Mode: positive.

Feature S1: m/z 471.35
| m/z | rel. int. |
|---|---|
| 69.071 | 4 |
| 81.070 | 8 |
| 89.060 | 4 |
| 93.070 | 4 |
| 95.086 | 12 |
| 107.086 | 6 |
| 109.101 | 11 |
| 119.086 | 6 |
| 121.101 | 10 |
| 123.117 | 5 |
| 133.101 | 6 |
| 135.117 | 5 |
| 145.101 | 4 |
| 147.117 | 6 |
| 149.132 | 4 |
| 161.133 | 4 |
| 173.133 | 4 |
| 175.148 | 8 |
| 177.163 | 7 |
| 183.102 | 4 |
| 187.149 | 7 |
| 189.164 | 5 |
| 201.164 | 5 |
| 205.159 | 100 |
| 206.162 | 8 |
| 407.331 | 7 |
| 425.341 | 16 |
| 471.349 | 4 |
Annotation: Low-mass fragments fit 109.101 C8H13+, 95.086 C7H11+, 81.070 C6H9+. RT = 6.6 min

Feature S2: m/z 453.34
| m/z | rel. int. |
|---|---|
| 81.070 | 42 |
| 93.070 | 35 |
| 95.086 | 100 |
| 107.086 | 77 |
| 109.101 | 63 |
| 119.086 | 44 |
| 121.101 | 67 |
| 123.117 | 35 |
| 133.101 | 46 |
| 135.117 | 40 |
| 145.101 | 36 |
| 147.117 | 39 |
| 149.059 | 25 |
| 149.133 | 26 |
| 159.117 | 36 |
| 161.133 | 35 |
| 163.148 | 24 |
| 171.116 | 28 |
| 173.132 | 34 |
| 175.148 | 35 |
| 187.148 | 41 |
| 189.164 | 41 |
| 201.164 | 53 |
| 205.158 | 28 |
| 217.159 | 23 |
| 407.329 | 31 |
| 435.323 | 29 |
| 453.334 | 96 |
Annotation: Low-mass fragments fit 109.101 C8H13+, 107.086 C8H11+, 95.086 C7H11+. RT = 6.6 min

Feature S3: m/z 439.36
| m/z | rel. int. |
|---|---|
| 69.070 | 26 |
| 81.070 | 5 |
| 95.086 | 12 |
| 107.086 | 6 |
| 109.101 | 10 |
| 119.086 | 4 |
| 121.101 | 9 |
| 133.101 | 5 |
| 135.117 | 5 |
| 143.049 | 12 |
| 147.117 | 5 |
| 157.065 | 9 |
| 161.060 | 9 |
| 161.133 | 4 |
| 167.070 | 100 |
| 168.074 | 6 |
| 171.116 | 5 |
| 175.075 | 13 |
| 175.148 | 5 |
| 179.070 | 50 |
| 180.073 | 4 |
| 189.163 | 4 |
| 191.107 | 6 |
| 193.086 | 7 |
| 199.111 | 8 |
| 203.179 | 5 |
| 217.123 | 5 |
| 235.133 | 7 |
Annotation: Low-mass fragments fit 109.101 C8H13+, 95.086 C7H11+, 69.070 C5H9+. RT = 6.5 min

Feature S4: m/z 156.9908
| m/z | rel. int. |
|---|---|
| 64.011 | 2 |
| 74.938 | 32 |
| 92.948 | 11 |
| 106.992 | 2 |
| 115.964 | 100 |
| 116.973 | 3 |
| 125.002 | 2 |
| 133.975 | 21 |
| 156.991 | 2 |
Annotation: Likely inorganic or metal-containing ion. RT = 6.6 min

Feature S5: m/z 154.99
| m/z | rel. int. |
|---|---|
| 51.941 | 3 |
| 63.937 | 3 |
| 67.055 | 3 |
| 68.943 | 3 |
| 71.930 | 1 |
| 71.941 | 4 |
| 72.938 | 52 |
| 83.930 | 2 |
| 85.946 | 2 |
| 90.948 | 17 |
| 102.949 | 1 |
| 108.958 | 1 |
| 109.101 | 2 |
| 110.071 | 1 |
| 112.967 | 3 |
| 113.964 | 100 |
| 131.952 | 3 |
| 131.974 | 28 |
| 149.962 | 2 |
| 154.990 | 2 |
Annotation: Likely inorganic or metal-containing ion. RT = 6.6 min

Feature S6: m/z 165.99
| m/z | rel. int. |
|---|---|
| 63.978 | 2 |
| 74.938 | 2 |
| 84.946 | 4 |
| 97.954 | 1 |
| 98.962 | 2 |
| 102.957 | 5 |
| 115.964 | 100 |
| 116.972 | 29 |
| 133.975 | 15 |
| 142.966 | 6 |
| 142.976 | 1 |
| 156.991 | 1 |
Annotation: Likely inorganic or metal-containing ion. RT = 6.6 min

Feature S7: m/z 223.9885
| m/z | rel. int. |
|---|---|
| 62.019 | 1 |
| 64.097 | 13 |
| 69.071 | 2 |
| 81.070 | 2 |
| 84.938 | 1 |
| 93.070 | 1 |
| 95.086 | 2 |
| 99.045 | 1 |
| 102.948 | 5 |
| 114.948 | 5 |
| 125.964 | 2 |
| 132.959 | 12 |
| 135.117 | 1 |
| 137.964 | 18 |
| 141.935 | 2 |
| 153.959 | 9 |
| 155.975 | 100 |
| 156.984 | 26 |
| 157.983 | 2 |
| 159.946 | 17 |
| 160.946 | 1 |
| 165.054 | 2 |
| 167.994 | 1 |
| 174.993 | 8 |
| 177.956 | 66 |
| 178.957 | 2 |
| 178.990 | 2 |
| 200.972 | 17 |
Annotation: Likely inorganic or metal-containing ion. RT = 6.5 min

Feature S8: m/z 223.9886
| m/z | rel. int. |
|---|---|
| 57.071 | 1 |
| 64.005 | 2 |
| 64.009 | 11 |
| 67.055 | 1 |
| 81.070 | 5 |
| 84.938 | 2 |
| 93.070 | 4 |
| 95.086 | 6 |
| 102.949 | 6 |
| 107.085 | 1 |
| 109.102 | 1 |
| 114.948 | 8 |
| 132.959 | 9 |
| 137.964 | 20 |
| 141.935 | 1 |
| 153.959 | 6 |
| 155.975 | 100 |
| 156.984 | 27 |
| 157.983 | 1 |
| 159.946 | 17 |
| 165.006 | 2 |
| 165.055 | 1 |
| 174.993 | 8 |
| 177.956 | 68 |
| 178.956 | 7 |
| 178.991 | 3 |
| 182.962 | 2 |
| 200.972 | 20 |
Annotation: Likely inorganic or metal-containing ion. RT = 6.6 min

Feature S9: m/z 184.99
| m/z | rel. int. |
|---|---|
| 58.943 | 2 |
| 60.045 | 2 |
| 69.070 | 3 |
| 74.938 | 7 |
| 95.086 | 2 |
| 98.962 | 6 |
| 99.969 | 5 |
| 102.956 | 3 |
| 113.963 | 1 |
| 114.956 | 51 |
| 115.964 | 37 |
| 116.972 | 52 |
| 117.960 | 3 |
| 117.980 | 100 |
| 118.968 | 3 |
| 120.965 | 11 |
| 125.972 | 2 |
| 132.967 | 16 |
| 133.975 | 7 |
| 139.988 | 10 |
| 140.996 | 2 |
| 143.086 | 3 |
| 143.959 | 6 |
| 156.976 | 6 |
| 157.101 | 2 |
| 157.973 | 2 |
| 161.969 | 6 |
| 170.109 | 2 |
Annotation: Likely inorganic or metal-containing ion. RT = 6.6 min

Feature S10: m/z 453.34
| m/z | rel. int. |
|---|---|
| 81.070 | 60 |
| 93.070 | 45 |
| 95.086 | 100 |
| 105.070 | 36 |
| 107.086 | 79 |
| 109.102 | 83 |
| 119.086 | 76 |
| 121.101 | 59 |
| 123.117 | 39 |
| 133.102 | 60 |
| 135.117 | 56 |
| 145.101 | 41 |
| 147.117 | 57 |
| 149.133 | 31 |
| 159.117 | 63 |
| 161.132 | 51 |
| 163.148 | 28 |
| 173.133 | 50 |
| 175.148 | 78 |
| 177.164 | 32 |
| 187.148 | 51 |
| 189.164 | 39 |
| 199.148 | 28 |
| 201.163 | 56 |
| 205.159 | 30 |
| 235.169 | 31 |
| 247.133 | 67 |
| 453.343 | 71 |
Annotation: Low-mass fragments fit 109.102 C8H13+, 107.086 C8H11+, 95.086 C7H11+. RT = 6.5 min

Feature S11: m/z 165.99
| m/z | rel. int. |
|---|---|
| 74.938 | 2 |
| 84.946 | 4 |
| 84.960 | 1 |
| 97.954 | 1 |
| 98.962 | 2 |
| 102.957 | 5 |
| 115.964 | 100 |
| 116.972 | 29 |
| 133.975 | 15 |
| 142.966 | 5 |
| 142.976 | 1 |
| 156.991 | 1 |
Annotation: Likely inorganic or metal-containing ion. RT = 6.6 min

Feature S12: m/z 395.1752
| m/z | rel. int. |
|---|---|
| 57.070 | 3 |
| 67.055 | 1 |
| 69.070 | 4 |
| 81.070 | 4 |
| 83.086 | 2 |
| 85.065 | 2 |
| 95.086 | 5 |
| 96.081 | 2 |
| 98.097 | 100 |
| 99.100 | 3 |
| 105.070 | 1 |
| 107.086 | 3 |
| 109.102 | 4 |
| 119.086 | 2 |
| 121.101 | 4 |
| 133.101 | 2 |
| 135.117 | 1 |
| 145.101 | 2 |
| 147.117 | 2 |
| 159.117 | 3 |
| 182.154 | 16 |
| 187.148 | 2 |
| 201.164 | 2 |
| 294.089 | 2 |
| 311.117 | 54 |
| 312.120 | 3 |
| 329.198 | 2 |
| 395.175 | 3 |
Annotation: Low-mass fragments fit 98.097 C6H12N+, 95.086 C7H11+. RT = 6.5 min

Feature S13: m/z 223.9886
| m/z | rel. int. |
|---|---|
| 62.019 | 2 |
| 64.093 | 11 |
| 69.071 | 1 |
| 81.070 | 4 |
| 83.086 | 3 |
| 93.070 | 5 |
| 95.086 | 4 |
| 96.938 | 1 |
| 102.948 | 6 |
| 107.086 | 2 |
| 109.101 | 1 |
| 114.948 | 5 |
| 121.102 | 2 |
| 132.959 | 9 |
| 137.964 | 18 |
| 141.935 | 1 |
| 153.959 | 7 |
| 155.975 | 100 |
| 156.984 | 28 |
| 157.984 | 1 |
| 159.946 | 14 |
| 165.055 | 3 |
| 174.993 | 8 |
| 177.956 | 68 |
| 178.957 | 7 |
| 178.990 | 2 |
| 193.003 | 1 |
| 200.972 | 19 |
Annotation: Likely inorganic or metal-containing ion. RT = 6.6 min

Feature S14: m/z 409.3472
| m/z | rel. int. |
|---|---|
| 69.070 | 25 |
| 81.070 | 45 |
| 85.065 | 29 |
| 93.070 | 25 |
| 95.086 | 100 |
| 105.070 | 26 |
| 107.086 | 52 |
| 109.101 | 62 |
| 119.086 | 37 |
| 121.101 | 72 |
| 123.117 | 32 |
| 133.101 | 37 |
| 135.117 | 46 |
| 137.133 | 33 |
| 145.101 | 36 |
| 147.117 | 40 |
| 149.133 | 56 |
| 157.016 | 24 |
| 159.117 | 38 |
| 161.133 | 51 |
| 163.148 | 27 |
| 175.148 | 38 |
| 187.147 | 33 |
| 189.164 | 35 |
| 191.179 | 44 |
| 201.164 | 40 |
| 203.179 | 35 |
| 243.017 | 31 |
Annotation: Low-mass fragments fit 149.133 C11H17+, 109.101 C8H13+, 95.086 C7H11+. RT = 6.6 min

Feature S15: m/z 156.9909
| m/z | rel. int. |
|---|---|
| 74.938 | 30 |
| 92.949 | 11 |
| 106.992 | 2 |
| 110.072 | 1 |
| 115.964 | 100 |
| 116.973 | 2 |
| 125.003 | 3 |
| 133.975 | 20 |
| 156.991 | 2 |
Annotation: Likely inorganic or metal-containing ion. RT = 6.5 min

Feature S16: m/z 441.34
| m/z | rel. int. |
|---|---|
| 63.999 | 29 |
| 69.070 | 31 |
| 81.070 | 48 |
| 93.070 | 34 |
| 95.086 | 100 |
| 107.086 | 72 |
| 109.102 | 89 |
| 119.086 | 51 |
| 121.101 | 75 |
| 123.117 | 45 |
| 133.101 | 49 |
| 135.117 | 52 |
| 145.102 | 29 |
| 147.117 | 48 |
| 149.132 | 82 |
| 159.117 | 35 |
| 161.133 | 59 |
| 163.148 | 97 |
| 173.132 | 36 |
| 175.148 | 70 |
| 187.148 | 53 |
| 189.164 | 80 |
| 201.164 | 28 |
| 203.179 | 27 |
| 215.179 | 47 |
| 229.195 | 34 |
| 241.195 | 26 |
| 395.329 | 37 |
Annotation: Low-mass fragments fit 163.148 C12H19+, 109.102 C8H13+, 95.086 C7H11+. RT = 6.6 min

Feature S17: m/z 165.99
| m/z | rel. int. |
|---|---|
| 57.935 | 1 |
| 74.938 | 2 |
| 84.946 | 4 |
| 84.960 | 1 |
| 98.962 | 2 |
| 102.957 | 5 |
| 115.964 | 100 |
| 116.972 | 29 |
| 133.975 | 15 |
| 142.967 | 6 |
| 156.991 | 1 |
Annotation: Likely inorganic or metal-containing ion. RT = 6.5 min

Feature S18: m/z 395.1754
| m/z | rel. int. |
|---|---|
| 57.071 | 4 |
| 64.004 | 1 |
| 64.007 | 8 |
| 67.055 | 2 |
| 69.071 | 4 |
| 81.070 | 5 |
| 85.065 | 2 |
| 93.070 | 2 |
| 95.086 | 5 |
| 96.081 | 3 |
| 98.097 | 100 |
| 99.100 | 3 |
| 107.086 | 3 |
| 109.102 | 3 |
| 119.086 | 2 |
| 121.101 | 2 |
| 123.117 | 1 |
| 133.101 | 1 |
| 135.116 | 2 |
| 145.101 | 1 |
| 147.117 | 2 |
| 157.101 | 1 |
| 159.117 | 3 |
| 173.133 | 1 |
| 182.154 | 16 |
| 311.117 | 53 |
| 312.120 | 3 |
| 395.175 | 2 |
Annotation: Low-mass fragments fit 98.097 C6H12N+, 95.086 C7H11+, 81.070 C6H9+. RT = 6.6 min

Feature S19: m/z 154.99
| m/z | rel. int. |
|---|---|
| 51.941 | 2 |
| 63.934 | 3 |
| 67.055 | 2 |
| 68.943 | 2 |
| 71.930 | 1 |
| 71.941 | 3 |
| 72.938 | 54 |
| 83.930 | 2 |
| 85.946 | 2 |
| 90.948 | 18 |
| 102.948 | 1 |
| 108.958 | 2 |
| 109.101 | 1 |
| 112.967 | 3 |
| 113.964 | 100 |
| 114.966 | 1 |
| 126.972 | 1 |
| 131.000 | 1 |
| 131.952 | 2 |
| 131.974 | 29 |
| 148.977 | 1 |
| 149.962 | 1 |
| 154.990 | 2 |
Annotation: Likely inorganic or metal-containing ion. RT = 6.5 min

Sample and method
Organism or sample type: Euphorbiaceae
MS platform: Q-Exactive Plus
Preparation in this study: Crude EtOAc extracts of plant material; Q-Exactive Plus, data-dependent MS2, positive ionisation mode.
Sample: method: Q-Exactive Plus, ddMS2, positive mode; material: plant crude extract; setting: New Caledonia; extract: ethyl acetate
Study: New Caledonian Euphorbiaceae part1
